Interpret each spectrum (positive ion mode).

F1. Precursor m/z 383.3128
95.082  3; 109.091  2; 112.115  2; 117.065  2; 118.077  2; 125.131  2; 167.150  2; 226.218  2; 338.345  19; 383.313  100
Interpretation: Ion formula probably C21H44NaO4+. This ion alone may not settle the call. RT = 7.7 min

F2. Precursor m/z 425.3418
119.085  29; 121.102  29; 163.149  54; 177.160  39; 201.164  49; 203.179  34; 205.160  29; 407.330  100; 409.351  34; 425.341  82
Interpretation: Ion formula C29H45O2+; adduct and structure open. This scan alone may not settle the call. RT = 7.7 min

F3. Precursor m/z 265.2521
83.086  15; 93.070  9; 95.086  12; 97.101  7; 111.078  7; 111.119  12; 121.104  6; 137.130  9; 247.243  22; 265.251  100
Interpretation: Ion formula C18H33O+; adduct and structure open. This scan alone may not settle the call. RT = 7.7 min

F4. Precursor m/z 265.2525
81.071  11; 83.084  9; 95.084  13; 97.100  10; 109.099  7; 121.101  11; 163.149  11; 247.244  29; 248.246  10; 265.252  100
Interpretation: Ion formula C18H33O+; adduct and structure open. This scan alone may not settle the call. RT = 7.7 min

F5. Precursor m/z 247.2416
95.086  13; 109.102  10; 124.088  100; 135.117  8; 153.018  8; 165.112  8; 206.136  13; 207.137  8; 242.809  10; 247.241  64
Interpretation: Ion formula probably C18H31+. This scan alone may not settle the call. Much of the strong signal is not assigned to this ion. RT = 7.8 min

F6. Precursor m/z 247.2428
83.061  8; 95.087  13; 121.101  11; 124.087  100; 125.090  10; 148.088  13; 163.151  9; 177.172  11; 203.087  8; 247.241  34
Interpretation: Ion formula probably C18H31+. This scan alone may not settle the call. Much of the strong signal is not assigned to this ion. RT = 7.8 min

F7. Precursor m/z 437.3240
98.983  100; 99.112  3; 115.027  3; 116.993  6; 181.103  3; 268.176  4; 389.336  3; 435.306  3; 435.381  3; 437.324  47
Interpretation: Ion formula probably C24H46NaO5+. This ion alone may not settle the call. RT = 7.8 min

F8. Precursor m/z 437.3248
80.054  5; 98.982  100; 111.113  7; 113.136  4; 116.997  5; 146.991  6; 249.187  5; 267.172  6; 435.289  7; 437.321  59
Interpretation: Ion formula probably C24H46NaO5+. This ion alone may not settle the call. Much of the strong signal is not assigned to this ion. RT = 7.8 min

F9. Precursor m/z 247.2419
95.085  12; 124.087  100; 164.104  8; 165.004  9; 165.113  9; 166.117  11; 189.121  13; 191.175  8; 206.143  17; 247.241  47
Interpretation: Ion formula C18H31+; adduct and structure open. This scan alone may not settle the call. Much of the strong signal is not assigned to this ion. RT = 7.8 min

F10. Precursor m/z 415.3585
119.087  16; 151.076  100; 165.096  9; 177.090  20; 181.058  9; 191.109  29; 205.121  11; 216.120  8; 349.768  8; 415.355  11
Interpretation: Ion formula probably C28H47O2+. This scan alone may not settle the call. RT = 7.8 min

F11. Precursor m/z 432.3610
98.984  23; 111.115  8; 150.067  15 [C9H10O2+•]; 151.074  43 [C9H11O2+]; 191.110  16; 414.347  100 [C26H44N3O+ (loss of H2O)]; 415.319  11; 415.351  12; 416.356  8; 430.340  9
Interpretation: Ion formula probably C26H46N3O2+. This scan alone may not settle the call. RT = 7.8 min

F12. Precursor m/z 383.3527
86.061  9; 109.100  100 [C8H13+]; 170.151  7; 175.059  8; 191.185  7; 321.317  13; 338.331  12; 364.323  7; 381.297  9; 381.352  7
Interpretation: Ion formula probably C24H47O3+. RT = 7.9 min

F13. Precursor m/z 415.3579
113.128  7; 137.060  5; 151.075  100 [C9H11O2+]; 152.078  8; 191.105  22 [C12H15O2+]; 269.204  5; 271.217  6; 359.269  7; 413.300  7; 413.331  6
Interpretation: Ion formula probably C28H47O2+. Class: Prenol lipids. RT = 7.9 min.
Structure candidates for C28H46O2 [M+H]+, most likely first: CC(=CCCC1(C)CCc2cc(O)c(C)c(C)c2O1)CCCC(C)CCCC(C)C: 0.09; CC(C)=CCCC(C)CCCC(C)CCCC1(C)CCc2cc(O)c(C)c(C)c2O1: 0.09; CC(=CCCC(C)CCCC1(C)CCc2cc(O)c(C)c(C)c2O1)CCCC(C)C: 0.08; CCCCCC1CCC(c2cc(OCCC)ccc2OCC2CCC(C)CC2)CC1: 0.06; CC(=CCCC(C)CCCC1(C)CCc2c(C)c(O)cc(C)c2O1)CCCC(C)C: 0.06; other: 0.62

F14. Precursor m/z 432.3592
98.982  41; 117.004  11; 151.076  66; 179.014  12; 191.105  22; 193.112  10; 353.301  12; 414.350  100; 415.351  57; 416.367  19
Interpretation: Ion formula probably C26H46N3O2+. This scan alone may not settle the call. RT = 7.9 min

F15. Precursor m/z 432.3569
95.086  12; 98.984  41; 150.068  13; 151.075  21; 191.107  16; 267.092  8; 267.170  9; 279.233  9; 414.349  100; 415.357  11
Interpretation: Ion formula probably C26H46N3O2+. This scan alone may not settle the call. RT = 7.9 min

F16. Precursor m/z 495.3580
89.060  26; 123.117  13 [C9H15+]; 128.065  11; 133.088  35; 177.109  22; 229.044  12; 297.289  13 [C18H37N2O+]; 311.295  100 [C20H39O2+]; 312.300  29; 477.393  12
Interpretation: Ion formula probably C24H52N2O6P+. This scan alone may not settle the call. RT = 7.9 min

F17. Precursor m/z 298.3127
109.100  6 [C8H13+]; 119.085  6; 135.117  6 [C10H15+]; 222.876  8; 256.262  100 [C16H34NO+ (loss of C3H6)]; 257.270  45; 274.889  6; 279.177  7; 296.300  5; 298.310  83 [C19H40NO+ precursor]
Interpretation: Ion formula probably C19H40NO+. RT = 7.9 min

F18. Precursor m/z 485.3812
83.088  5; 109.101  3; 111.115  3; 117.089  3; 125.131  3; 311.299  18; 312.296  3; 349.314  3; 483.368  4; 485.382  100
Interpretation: Ion formula probably C28H53O6+. This scan alone may not settle the call. RT = 8.0 min

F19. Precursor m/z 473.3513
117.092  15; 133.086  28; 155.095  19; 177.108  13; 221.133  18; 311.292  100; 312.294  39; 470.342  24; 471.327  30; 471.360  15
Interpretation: By mass alone: 133.086 C6H13O3+. RT = 8.0 min

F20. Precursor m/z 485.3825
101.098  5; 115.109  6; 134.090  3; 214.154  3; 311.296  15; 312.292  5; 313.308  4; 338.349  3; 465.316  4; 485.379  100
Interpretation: Ion formula probably C28H53O6+. This scan alone may not settle the call. RT = 8.0 min

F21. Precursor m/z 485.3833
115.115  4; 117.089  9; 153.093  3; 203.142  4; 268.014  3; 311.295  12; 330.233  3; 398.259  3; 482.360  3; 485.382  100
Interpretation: Ion formula probably C28H53O6+. This scan alone may not settle the call. RT = 8.0 min

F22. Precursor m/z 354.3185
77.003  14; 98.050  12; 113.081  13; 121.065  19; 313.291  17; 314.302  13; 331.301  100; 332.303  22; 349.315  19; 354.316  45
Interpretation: By mass alone: 113.081 C4H9N4+. RT = 8.0 min

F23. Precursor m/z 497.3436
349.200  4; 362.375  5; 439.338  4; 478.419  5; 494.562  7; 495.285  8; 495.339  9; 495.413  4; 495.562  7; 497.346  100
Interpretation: Ion formula probably C28H49O7+. This scan alone may not settle the call. RT = 8.0 min

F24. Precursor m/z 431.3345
98.984  15; 120.078  6; 166.046  7; 166.085  12; 188.149  4; 213.006  6; 311.295  100 [C20H39O2+]; 312.293  22; 413.210  5; 415.362  5
Interpretation: [M+H]+ of C24H46O6; a weak lead is 2-[2-(2-octadecanoyloxyethoxy)ethoxy]acetic acid, CCCCCCCCCCCCCCCCCC(=O)OCCOCCOCC(=O)O or something close to it. RT = 8.1 min.
Structure candidates for C24H46O6 [M+H]+, most likely first: 2-[2-(2-octadecanoyloxyethoxy)ethoxy]acetic acid, CCCCCCCCCCCCCCCCCC(=O)OCCOCCOCC(=O)O: 0.59; Sorbitan stearate, CCCCCCCCCCCCCCCCCC(=O)OCC(O)C1OCC(O)C1O: 0.13; other: 0.28

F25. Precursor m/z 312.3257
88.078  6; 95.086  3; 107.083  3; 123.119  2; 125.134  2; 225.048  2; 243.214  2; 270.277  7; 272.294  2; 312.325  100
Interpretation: Ion formula probably C20H42NO+. RT = 8.1 min

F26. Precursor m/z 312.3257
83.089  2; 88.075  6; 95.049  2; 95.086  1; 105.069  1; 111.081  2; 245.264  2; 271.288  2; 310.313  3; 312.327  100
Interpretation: Likely formula C20H41NO ([M+H]+, ion C20H42NO+). RT = 8.1 min

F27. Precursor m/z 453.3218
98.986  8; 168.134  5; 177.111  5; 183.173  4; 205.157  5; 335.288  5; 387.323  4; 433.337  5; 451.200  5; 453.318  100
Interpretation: Ion formula probably C24H46NaO6+. This scan alone may not settle the call. RT = 8.1 min

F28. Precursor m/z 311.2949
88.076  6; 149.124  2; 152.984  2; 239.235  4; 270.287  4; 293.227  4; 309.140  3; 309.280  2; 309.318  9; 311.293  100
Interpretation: Ion formula probably C20H39O2+. RT = 8.1 min

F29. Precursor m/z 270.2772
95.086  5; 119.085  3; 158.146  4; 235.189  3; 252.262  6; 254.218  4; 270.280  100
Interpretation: Ion formula probably C17H36NO+. This scan alone may not settle the call. RT = 8.1 min

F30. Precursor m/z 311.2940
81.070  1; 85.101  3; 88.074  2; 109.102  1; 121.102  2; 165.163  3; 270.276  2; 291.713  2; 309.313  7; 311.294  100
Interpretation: Likely formula C20H38O2 ([M+H]+, ion C20H39O2+). RT = 8.1 min

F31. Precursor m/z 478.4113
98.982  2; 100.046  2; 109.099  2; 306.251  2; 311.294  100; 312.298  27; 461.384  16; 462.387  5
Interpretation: Ion formula C26H56NO6+; adduct and structure open. Much of the strong signal is not assigned to this ion. RT = 8.2 min

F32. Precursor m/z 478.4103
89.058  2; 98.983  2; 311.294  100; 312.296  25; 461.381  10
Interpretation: Ion formula C26H56NO6+; adduct and structure open. Much of the strong signal is not assigned to this ion. RT = 8.2 min

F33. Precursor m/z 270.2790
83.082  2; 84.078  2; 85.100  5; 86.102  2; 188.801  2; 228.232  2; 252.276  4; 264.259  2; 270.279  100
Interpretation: Ion formula C17H36NO+; adduct and structure open. RT = 8.2 min

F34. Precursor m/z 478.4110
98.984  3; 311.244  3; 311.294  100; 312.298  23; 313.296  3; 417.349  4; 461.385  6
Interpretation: Ion formula C26H56NO6+; adduct and structure open. Much of the strong signal is not assigned to this ion. RT = 8.2 min

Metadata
Organism: Homo sapiens
Acquired on: maXis
Study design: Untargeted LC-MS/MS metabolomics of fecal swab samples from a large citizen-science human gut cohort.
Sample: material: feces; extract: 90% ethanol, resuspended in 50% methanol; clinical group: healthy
Study: AmericanGut3K dataset
Keywords: Fecal
